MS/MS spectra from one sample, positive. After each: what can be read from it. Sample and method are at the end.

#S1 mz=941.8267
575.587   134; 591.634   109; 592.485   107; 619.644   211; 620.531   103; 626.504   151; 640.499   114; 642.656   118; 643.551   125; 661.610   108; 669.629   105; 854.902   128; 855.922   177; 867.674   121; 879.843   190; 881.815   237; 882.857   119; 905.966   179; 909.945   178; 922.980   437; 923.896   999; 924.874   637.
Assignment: Ion formula probably C59H109N2O6+. This ion alone may not settle the call. Retention 1658 s.

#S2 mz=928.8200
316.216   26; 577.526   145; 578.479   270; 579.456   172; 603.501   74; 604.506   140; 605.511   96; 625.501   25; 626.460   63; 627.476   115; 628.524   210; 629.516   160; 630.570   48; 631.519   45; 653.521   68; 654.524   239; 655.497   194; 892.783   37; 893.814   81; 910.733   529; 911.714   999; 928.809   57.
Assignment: Ion formula probably C59H108NO6+. What was isolated is the M+2 isotope of that ion. Retention 1665 s.

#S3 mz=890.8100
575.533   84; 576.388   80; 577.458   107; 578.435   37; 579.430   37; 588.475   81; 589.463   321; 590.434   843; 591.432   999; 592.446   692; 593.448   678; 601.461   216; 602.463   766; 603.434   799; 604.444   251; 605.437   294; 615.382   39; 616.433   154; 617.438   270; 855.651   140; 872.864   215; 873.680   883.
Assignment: Ion formula probably C56H106NO6+. What was isolated is the M+2 isotope of that ion. Retention 1667 s.

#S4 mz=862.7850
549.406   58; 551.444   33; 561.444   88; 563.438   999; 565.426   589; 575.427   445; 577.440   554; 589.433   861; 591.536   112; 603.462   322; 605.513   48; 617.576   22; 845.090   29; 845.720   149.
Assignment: Ion formula probably C54H104NO6+. This scan alone may not settle the call. Much of the strong signal is not assigned to this ion. Retention 1672 s.

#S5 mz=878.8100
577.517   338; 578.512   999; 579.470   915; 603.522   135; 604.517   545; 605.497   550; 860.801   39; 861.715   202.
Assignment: Ion formula probably C55H106NO6+. What was isolated is the M+2 isotope of that ion. Retention 1674 s.

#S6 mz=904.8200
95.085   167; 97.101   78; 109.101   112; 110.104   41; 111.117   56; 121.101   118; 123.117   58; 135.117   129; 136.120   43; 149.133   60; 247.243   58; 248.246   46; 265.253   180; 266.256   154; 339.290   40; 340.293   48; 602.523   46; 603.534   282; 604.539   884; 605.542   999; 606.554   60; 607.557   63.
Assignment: Ion formula probably C57H108NO6+. What was isolated is the M+2 isotope of that ion. Retention 1676 s.

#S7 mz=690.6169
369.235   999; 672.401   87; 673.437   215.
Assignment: Ion formula probably C47H80NO2+. This scan alone may not settle the call. Much of the strong signal is not assigned to this ion. Retention 1680 s.

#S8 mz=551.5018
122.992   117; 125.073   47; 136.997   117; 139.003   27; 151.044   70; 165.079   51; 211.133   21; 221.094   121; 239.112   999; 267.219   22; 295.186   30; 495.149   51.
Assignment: Ion formula C35H67O4+; adduct and structure open. This scan alone may not settle the call. Much of the strong signal is not assigned to this ion. Retention 1680 s.

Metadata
Species: Homo sapiens
Mass spectrometer: LTQ Velos ETD
Sample: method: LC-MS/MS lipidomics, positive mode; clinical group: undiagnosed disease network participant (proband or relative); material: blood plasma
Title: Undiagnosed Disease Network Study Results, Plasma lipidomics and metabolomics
